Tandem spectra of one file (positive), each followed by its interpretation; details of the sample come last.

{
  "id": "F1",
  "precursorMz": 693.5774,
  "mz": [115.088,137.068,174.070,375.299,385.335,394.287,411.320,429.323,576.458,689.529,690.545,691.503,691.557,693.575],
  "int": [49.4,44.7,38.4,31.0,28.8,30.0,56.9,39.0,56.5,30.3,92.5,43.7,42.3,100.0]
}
Small ions: 115.088 C5H11N2O+. Formula: undetermined. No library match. Retention time: 10.4 min.

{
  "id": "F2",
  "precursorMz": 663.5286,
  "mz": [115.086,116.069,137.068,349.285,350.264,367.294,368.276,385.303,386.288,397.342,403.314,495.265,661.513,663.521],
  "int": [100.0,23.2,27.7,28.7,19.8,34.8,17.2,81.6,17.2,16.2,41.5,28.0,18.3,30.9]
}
Likely formula C37H72N2O6 ([M+Na]+, ion C37H72N2NaO6+). Likely class: Carboxylic acids and derivatives. Another ion of the same compound would help confirm this. Retention time: 10.4 min.
Peaks: 663.521: precursor | 403.314: C21H43N2O5+ | 368.276: C19H39NNaO4+ | 350.264: C19H37NNaO3+ | 137.068: C5H10N2NaO+ | 115.086: C5H11N2O+

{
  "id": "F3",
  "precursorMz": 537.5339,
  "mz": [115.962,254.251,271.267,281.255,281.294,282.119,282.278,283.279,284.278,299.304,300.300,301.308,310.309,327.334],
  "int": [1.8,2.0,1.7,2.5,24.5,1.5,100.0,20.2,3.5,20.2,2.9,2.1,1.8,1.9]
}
[M+H]+ of C34H68N2O2; a weak lead is N-[2-(hexadecanoylamino)ethyl]hexadecanamide, CCCCCCCCCCCCCCCC(=O)NCCNC(=O)CCCCCCCCCCCCCCC or something close to it. Likely class: Fatty Acyls. Retention time: 10.4 min.
Candidates for C34H68N2O2 [M+H]+, with the chance of each: N-[2-(hexadecanoylamino)ethyl]hexadecanamide, CCCCCCCCCCCCCCCC(=O)NCCNC(=O)CCCCCCCCCCCCCCC, p=67% | something else, p=33%
Peaks: 299.304: C18H39N2O+ | 282.278: C18H36NO+ | 281.294: C18H37N2+

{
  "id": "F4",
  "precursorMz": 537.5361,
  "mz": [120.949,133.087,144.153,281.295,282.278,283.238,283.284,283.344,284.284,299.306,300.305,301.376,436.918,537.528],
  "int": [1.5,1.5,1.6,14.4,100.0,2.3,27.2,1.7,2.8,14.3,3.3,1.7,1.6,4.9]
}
[M+H]+ of C34H68N2O2; a weak lead is N-[2-(hexadecanoylamino)ethyl]hexadecanamide, CCCCCCCCCCCCCCCC(=O)NCCNC(=O)CCCCCCCCCCCCCCC or something close to it. Likely class: Fatty Acyls. Retention time: 10.4 min.
Candidates for C34H68N2O2 [M+H]+, with the chance of each: N-[2-(hexadecanoylamino)ethyl]hexadecanamide, CCCCCCCCCCCCCCCC(=O)NCCNC(=O)CCCCCCCCCCCCCCC, p=67% | something else, p=33%
Peaks: 299.306: C18H39N2O+ | 282.278: C18H36NO+ | 281.295: C18H37N2+

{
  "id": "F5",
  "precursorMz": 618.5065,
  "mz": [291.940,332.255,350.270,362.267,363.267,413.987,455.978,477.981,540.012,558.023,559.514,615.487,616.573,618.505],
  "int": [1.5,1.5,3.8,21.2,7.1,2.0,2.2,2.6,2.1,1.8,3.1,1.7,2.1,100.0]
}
Tentative composition C38H68NO5+. Retention time: 10.4 min.
Peaks: 618.505: precursor | 362.267: C22H36NO3+ | 350.270: C21H36NO3+

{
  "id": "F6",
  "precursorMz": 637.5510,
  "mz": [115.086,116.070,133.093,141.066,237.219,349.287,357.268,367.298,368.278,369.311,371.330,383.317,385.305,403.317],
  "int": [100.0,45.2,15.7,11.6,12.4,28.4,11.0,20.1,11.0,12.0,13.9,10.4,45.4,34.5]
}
Likely formula C38H72N2O5 ([M+H]+, ion C38H73N2O5+). Likely class: Carboxylic acids and derivatives. Retention time: 10.5 min.
Candidates for C38H72N2O5 [M+H]+, with the chance of each: CCCCCCCC=CCCCCCCCC(=O)OC(CCCCCCCC)CCCCCCC(=O)NC(CCCN)C(=O)O, p=13% | CCCCCCCCCC=CCCCCCCCC(=O)OC(CCCCCC)CCCCCCC(=O)NC(CCCN)C(=O)O, p=8% | something else, p=79%
Peaks: 403.317: C21H43N2O5+ | 385.305: C21H41N2O4+ | 383.317: C23H43O4+ | 369.311: C21H41N2O3+ | 368.278: C21H38NO4+ | 367.298: C21H39N2O3+ | 141.066: C6H9N2O2+ | 116.070: C5H10NO2+ | 115.086: C5H11N2O+

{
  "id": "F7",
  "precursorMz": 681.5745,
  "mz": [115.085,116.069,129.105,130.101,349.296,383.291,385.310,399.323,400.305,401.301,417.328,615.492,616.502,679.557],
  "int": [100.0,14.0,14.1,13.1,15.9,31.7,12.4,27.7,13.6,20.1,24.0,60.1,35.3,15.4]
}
Small ions: 115.085 C5H11N2O+. Formula: undetermined. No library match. Retention time: 10.6 min.

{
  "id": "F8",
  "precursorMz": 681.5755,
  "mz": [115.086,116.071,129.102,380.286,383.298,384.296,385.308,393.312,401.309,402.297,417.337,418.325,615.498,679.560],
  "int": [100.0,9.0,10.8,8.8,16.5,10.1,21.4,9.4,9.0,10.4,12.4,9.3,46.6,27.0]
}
Small ions: 116.071 C5H10NO2+, 115.086 C5H11N2O+. Formula: undetermined. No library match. Retention time: 10.6 min.

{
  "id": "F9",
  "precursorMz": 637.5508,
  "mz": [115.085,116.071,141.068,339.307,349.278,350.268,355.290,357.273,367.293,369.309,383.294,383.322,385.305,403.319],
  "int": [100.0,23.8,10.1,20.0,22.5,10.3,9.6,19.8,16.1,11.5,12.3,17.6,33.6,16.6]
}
Tentative composition C38H73N2O5+. Retention time: 10.6 min.
Candidates for C38H72N2O5 [M+H]+, with the chance of each: CCCCCCC=CCCCCCCCC(=O)OC(CCCCCCCC)CCCCCCCC(=O)NC(CCCN)C(=O)O, p=13% | CCCCCCCCC=CCCCCCCCC(=O)OC(CCCCCCC)CCCCCCC(=O)NC(CCCN)C(=O)O, p=9% | CCCCCCCC=CCCCCCCCC(=O)OC(CCCCCCCC)CCCCCCC(=O)NC(CCCN)C(=O)O, p=5% | something else, p=73%
Peaks: 403.319: C21H43N2O5+ | 385.305: C21H41N2O4+ | 369.309: C21H41N2O3+ | 367.293: C21H39N2O3+ | 357.273: C19H37N2O4+ | 350.268: C21H36NO3+ | 339.307: C25H39+ | 116.071: C5H10NO2+

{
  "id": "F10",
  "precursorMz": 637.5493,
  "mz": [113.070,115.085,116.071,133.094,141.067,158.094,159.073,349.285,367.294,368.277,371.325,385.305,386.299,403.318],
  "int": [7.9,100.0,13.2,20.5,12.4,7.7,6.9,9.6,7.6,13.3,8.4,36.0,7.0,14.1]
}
Tentative composition C38H73N2O5+. A better scan would help confirm this. Retention time: 10.6 min.
Candidates for C38H72N2O5 [M+H]+, with the chance of each: CCCCCCCC=CCCCCCCCC(=O)OC(CCCCCCCC)CCCCCCC(=O)NC(CCCN)C(=O)O, p=8% | CCCCCCCCCC=CCCCCCCCC(=O)OC(CCCCCC)CCCCCCC(=O)NC(CCCN)C(=O)O, p=5% | something else, p=87%
Peaks: 403.318: C21H43N2O5+ | 385.305: C21H41N2O4+ | 371.325: C21H43N2O3+ | 368.277: C21H38NO4+ | 367.294: C21H39N2O3+ | 349.285: C21H37N2O2+ | 141.067: C6H9N2O2+ | 116.071: C5H10NO2+ | 115.085: C5H11N2O+ | 113.070: C5H9N2O+

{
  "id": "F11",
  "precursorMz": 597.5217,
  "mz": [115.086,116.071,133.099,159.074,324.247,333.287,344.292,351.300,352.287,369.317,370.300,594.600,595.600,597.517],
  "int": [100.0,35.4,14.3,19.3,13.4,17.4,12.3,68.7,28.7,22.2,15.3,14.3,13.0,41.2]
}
[M+H]+ of C35H68N2O5; a weak lead is NAOrn 14:0/16:0, CCCCCCCCCCCCCC(=O)OC(CCCCCCCC)CCCCCCC(=O)NC(CCCN)C(=O)O or something close to it. Likely class: Carboxylic acids and derivatives. Retention time: 10.6 min.
Peaks: 597.517: precursor | 351.300: C21H39N2O2+ | 116.071: C5H10NO2+ | 115.086: C5H11N2O+

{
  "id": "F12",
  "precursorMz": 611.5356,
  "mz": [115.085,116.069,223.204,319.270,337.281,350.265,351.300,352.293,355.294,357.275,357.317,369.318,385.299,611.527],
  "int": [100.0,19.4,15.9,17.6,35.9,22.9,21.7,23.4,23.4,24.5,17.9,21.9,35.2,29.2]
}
[M+H]+ of C36H70N2O5; probably NAOrn 15:0/16:0, CCCCCCCCCCCCCCC(=O)OC(CCCCCCCC)CCCCCCC(=O)NC(CCCN)C(=O)O or a near isomer. Likely class: Carboxylic acids and derivatives. Retention time: 10.7 min.
Candidates for C36H70N2O5 [M+H]+, with the chance of each: CCCCCCCCCCCCCCCC(=O)OC(CCCCCCC)CCCCCCC(=O)NC(CCCN)C(=O)O, p=30% | NAOrn 15:0/16:0, CCCCCCCCCCCCCCC(=O)OC(CCCCCCCC)CCCCCCC(=O)NC(CCCN)C(=O)O, p=11% | CCCCCCCCCCCCCCCCC(=O)OC(CCCCCC)CCCCCCC(=O)NC(CCCN)C(=O)O, p=5% | 5-amino-2-(9-decanoyloxyhenicosanoylamino)pentanoic acid, CCCCCCCCCCCCC(CCCCCCCC(=O)NC(CCCN)C(=O)O)OC(=O)CCCCCCCCC, p=4% | something else, p=50%
Peaks: 357.275: C19H37N2O4+ | 355.294: C20H39N2O3+ | 351.300: C21H39N2O2+ | 223.204: C15H27O+ | 115.085: C5H11N2O+

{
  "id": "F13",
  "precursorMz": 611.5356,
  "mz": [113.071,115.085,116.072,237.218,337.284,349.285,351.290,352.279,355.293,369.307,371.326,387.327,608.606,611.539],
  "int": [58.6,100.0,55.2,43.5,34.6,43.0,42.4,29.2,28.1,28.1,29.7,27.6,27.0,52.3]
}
Tentative composition C36H71N2O5+. Retention time: 10.7 min.

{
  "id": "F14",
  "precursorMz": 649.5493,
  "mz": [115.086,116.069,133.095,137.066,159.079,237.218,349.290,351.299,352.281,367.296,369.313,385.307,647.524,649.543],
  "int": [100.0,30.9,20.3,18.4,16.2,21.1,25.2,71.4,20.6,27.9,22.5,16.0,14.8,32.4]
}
Tentative composition C39H73N2O5+. Retention time: 10.9 min.
Candidates for C39H72N2O5 [M+H]+, with the chance of each: CCCCCC=CCC=CCCCCCCCC(=O)OC(CCCCCCCC)CCCCCCC(=O)NC(CCCN)C(=O)O, p=14% | CCCCCCC=CCCCCCCCCC(O)C(=O)OC(CCCCCCCCCCCCC)CC(=O)NC1CCCNC1=O, p=4% | something else, p=82%
Peaks: 649.543: precursor | 385.307: C21H41N2O4+ | 369.313: C21H41N2O3+ | 367.296: C21H39N2O3+ | 352.281: C21H38NO3+ | 351.299: C21H39N2O2+ | 349.290: C26H37+ | 115.086: C5H11N2O+

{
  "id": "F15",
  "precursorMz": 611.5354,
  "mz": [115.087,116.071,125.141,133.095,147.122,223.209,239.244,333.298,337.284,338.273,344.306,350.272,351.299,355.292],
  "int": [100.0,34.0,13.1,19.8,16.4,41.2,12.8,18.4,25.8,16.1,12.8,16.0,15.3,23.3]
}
Tentative composition C36H71N2O5+. Retention time: 10.9 min.
Candidates for C36H70N2O5 [M+H]+, with the chance of each: CCCCCCCCCCCCCCCC(=O)OC(CCCCCCC)CCCCCCC(=O)NC(CCCN)C(=O)O, p=18% | something else, p=82%
Peaks: 355.292: C20H39N2O3+ | 351.299: C21H39N2O2+ | 337.284: C20H37N2O2+ | 333.298: C19H41O4+ | 116.071: C5H10NO2+ | 115.087: C5H11N2O+

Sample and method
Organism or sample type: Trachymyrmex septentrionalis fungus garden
MS platform: maXis
Sample: material: fungus garden; latitude and longitude as deposited: 34.92 N, 79.35 W; extract: dichloromethane-methanol 2:1; method: reverse phase C18, ESI positive, maXis Q-TOF
Dataset: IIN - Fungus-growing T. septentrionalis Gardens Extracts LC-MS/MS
